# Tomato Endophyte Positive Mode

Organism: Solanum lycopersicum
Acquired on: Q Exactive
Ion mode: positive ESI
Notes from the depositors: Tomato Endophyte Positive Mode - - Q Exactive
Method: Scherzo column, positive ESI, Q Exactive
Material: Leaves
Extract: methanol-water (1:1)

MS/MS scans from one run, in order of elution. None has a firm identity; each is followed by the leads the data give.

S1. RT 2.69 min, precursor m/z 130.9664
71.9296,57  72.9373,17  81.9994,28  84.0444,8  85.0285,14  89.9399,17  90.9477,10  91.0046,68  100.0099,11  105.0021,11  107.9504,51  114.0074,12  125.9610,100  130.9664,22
Likely iron adduct ion: FeC2H5NO2+. (p = 0.97)

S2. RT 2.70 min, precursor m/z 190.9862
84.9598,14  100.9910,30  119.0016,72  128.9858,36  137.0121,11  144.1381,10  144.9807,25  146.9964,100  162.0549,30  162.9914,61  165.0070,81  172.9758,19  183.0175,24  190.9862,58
Likely calcium adduct ion: CaC4H7O6+. (p = 0.96)

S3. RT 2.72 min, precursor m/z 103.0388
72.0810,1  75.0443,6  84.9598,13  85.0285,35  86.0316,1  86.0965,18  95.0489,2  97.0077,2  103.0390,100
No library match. Formula: undetermined. Precursor loses H2O to 85.0285, CO to 75.0443. Fragments with one fitting formula: 85.0285 C4H5O2+, 75.0443 C3H7O2+.

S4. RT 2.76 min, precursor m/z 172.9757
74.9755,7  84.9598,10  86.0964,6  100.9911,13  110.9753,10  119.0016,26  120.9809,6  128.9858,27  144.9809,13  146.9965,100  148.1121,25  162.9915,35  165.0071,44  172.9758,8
Likely calcium adduct ion: CaC4H5O5+. (p = 0.86)

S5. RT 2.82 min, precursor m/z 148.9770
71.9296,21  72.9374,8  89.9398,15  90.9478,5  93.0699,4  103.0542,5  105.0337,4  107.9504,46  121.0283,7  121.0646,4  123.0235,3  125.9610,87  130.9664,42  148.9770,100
Likely iron adduct ion: FeC2H7NO3+. (p = 0.97)

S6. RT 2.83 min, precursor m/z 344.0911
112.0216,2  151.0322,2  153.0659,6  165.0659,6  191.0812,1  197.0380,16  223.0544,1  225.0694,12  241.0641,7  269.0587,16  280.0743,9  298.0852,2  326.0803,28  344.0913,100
C13H18N3O6S+; most likely C13H17N3O6S as [M+H]+. No structure assigned. (p = 0.72).
Annotated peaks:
- 112.0216: C5H6NS+
- 151.0322: C7H7N2S+ loss of C6H11NO6
- 153.0659: C7H9N2O2+ loss of C6H9NO4S
- 165.0659: C8H9N2O2+ loss of C5H9NO4S
- 191.0812: C10H11N2O2+ loss of C3H7NO4S
- 197.0380: C8H9N2O2S+ loss of C5H9NO4
- 223.0544: C10H11N2O2S+ loss of C3H7NO4
- 225.0694: C10H13N2O2S+ loss of C3H5NO4
- 241.0641: C10H13N2O3S+ loss of C3H5NO3
- 269.0587: C11H13N2O4S+ loss of C2H5NO2
- 280.0743: C12H14N3O3S+ loss of CH2O2 + H2O
- 298.0852: C12H16N3O4S+ loss of CH2O2
- 326.0803: C13H16N3O5S+ loss of H2O
- 344.0913: C13H18N3O6S+ precursor

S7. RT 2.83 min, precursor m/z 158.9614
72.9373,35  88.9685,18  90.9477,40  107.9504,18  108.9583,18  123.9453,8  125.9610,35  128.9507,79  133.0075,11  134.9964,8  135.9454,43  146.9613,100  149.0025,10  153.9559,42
Likely inorganic or metal-containing ion. (p = 0.80)

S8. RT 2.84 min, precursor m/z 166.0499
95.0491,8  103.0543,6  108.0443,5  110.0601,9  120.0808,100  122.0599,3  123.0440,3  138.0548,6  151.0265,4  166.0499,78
The ion is C8H8NO3+. This scan alone may not settle the call. Much of the strong signal is not assigned to this ion.

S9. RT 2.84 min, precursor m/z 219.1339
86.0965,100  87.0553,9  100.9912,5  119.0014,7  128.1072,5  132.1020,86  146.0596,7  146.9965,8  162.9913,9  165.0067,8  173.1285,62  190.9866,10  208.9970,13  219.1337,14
[M+H]+ of C9H18N2O4; a weak lead is Serylleucine, CC(C)CC(NC(=O)C(N)CO)C(=O)O or something close to it. Likely class: Carboxylic acids and derivatives. (p = 0.69).
Structure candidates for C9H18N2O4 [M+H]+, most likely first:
- Serylleucine, CC(C)CC(NC(=O)C(N)CO)C(=O)O, p=0.69
- Ser-Ile, CCC(C)C(NC(=O)C(N)CO)C(=O)O, p=0.05
- other, p=0.26
Annotated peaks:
- 86.0965: C5H12N+ loss of C4H7NO4
- 87.0553: C3H7N2O+ loss of C6H12O3
- 128.1072: C7H14NO+ loss of C2H5NO3
- 132.1020: C6H14NO2+ loss of C3H5NO2
- 173.1285: C8H17N2O2+ loss of CH2O2
- 219.1337: C9H19N2O4+ precursor

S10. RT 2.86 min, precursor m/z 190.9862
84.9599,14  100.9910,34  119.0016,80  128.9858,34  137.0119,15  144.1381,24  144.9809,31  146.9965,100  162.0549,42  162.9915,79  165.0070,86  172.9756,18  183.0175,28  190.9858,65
Likely calcium adduct ion: CaC4H7O6+. (p = 0.96)

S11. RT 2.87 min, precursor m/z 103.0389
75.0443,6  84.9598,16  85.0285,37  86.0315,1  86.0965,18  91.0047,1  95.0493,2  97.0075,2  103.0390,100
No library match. Formula: undetermined. Precursor loses H2O to 85.0285, CO to 75.0443. Fragments with one fitting formula: 85.0285 C4H5O2+, 75.0443 C3H7O2+.

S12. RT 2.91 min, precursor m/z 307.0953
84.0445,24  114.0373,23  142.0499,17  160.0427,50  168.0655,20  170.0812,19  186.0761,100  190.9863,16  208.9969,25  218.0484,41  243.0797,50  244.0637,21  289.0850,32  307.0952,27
Tentative composition C11H19N2O6S+. (p = 0.52).
Annotated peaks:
- 84.0445: C4H6NO+
- 114.0373: C5H8NS+ loss of C6H11NO6
- 142.0499: C6H8NO3+ loss of C5H11NO3S
- 160.0427: C6H10NO2S+ loss of C5H9NO4
- 168.0655: C8H10NO3+ loss of C3H9NO3S
- 170.0812: C8H12NO3+ loss of C3H7NO3S
- 186.0761: C8H12NO4+ loss of C3H7NO2S
- 218.0484: C8H12NO4S+ loss of C3H7NO2
- 243.0797: C10H15N2O3S+ loss of CH2O2 + H2O
- 244.0637: C10H14NO4S+ loss of CH5NO2
- 289.0850: C11H17N2O5S+ loss of H2O
- 307.0952: C11H19N2O6S+ precursor

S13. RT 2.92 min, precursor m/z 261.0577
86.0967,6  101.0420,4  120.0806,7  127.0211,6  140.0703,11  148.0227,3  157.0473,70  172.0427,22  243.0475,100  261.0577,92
Tentative composition C8H14NaO8+. Another ion of the same compound would help confirm this. (p = 0.76).
Annotated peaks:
- 157.0473: C5H10NaO4+ loss of C3H4O4
- 243.0475: C8H12NaO7+ loss of H2O
- 261.0577: C8H14NaO8+ precursor

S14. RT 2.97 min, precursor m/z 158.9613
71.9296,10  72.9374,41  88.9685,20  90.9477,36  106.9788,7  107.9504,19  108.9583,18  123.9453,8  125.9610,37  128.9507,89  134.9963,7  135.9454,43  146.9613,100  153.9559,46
Likely inorganic or metal-containing ion. (p = 0.80)

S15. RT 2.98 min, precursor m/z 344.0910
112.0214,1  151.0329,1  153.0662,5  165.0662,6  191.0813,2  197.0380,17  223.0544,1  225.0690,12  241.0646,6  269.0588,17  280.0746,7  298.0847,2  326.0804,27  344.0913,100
C13H18N3O6S+; most likely C13H17N3O6S as [M+H]+. No structure assigned. (p = 0.72).
Annotated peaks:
- 112.0214: C5H6NS+
- 153.0662: C7H9N2O2+ loss of C6H9NO4S
- 165.0662: C8H9N2O2+ loss of C5H9NO4S
- 191.0813: C10H11N2O2+ loss of C3H7NO4S
- 197.0380: C8H9N2O2S+ loss of C5H9NO4
- 223.0544: C10H11N2O2S+ loss of C3H7NO4
- 225.0690: C10H13N2O2S+ loss of C3H5NO4
- 241.0646: C10H13N2O3S+ loss of C3H5NO3
- 269.0588: C11H13N2O4S+ loss of C2H5NO2
- 280.0746: C12H14N3O3S+ loss of CH2O2 + H2O
- 298.0847: C12H16N3O4S+ loss of CH2O2
- 326.0804: C13H16N3O5S+ loss of H2O
- 344.0913: C13H18N3O6S+ precursor

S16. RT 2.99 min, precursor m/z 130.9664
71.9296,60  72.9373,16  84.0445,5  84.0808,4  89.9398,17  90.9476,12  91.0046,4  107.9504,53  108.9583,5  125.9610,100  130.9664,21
Likely inorganic or metal-containing ion. (p = 0.80)

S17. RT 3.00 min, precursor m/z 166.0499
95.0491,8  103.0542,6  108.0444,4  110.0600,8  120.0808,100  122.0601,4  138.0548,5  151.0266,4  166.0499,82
The ion is C8H8NO3+. This scan alone may not settle the call.

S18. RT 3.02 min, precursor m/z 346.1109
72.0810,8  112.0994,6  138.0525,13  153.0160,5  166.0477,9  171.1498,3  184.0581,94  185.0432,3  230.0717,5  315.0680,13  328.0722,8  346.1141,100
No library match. Ranked ion formulas (unconfirmed): C12H21NNaO9+ (score 0.64, explains 70%). Top candidate: [M+Na]+ of C12H21NO9. Assuming C12H21NNaO9+: assigned ions: 315.0680 C11H16NaO9+, 184.0581 C6H11NNaO4+, 166.0477 C6H9NNaO3+, 153.0160 C5H6NaO4+, 138.0525 C5H9NNaO2+, 72.0810 C4H10N+. Precursor loses CH5N to 315.0680, C6H10O5 to 184.0581.

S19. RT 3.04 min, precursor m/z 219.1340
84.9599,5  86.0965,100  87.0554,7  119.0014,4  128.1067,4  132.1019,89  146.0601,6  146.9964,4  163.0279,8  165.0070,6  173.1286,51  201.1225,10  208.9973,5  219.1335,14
[M+H]+ of C9H18N2O4; a weak lead is Serylleucine, CC(C)CC(NC(=O)C(N)CO)C(=O)O or something close to it. Likely class: Carboxylic acids and derivatives. (p = 0.70).
Structure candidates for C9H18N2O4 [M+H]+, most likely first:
- Serylleucine, CC(C)CC(NC(=O)C(N)CO)C(=O)O, p=0.70
- Ser-Ile, CCC(C)C(NC(=O)C(N)CO)C(=O)O, p=0.05
- other, p=0.25
Annotated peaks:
- 86.0965: C5H12N+ loss of C4H7NO4
- 87.0554: C3H7N2O+ loss of C6H12O3
- 128.1067: C7H14NO+ loss of C2H5NO3
- 132.1019: C6H14NO2+ loss of C3H5NO2
- 173.1286: C8H17N2O2+ loss of CH2O2
- 201.1225: C9H17N2O3+ loss of H2O
- 219.1335: C9H19N2O4+ precursor

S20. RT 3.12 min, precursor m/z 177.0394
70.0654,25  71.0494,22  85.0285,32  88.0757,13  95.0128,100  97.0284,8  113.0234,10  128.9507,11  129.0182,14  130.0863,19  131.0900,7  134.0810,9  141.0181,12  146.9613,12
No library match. Formula: undetermined. Precursor loses 2 H2O to 141.0181. Fragments with one fitting formula: 129.0182 C5H5O4+, 113.0234 C5H5O3+, 97.0284 C5H5O2+, 85.0285 C4H5O2+, 71.0494 C4H7O+.

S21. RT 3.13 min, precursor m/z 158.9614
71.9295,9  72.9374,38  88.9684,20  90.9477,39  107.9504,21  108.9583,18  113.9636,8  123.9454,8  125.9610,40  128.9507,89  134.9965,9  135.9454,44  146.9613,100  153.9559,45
Likely inorganic or metal-containing ion. (p = 0.80)

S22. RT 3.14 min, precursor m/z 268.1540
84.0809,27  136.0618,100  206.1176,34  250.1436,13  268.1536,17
Tentative composition C14H22NO4+. Another ion of the same compound would help confirm this.

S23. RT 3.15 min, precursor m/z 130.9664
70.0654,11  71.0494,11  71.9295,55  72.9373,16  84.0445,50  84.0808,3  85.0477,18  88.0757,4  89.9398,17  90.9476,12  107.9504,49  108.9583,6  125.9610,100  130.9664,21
Likely iron adduct ion: FeC2H5NO2+. (p = 0.97)

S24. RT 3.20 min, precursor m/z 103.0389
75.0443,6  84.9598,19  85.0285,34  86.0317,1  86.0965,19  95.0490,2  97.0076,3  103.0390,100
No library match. Formula: undetermined. Precursor loses H2O to 85.0285, CO to 75.0443. Fragments with one fitting formula: 85.0285 C4H5O2+, 75.0443 C3H7O2+.

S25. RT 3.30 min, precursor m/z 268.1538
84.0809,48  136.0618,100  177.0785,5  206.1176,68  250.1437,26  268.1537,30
Tentative composition C14H22NO4+. (p = 0.67).
Annotated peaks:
- 84.0809: C5H10N+ loss of C9H12O4
- 206.1176: C12H16NO2+ loss of C2H6O2
- 250.1437: C14H20NO3+ loss of H2O
- 268.1537: C14H22NO4+ precursor

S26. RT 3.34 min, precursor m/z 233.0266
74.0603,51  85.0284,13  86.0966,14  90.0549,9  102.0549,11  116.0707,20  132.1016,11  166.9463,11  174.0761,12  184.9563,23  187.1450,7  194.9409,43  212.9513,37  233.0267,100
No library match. Formula: undetermined.

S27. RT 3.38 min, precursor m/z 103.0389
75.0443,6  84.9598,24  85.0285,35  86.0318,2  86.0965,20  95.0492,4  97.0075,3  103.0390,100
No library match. Formula: undetermined. Precursor loses H2O to 85.0285, CO to 75.0443. Fragments with one fitting formula: 85.0285 C4H5O2+, 75.0443 C3H7O2+.

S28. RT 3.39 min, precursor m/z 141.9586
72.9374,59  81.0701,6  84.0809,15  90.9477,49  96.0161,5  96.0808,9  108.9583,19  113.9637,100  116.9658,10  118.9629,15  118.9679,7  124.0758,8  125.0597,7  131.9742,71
Likely inorganic or metal-containing ion. (p = 0.80)

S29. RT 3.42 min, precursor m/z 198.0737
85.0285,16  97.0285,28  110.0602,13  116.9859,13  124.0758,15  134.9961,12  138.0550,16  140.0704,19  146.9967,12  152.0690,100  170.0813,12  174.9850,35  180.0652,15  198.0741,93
Tentative composition C7H13NNaO4+. This scan alone may not settle the call. (p = 0.90).
Structure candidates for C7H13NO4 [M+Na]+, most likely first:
- 2-aminoheptanedioic acid, NC(CCCCC(=O)O)C(=O)O, p=0.09
- 2-[[(1R)-1-carboxyethyl]amino]butanoic acid, CCC(NC(C)C(=O)O)C(=O)O, p=0.03
- other, p=0.88
Annotated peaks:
- 85.0285: C4H5O2+ loss of C3H8NNaO2
- 97.0285: C5H5O2+ loss of C2H8NNaO2
- 110.0602: C6H8NO+ loss of CH5NaO3
- 124.0758: C7H10NO+ loss of H3NaO3
- 138.0550: C7H8NO2+ loss of H5NaO2
- 140.0704: C7H10NO2+ loss of H3NaO2
- 152.0690: C6H11NNaO2+ loss of CH2O2
- 198.0741: C7H13NNaO4+ precursor
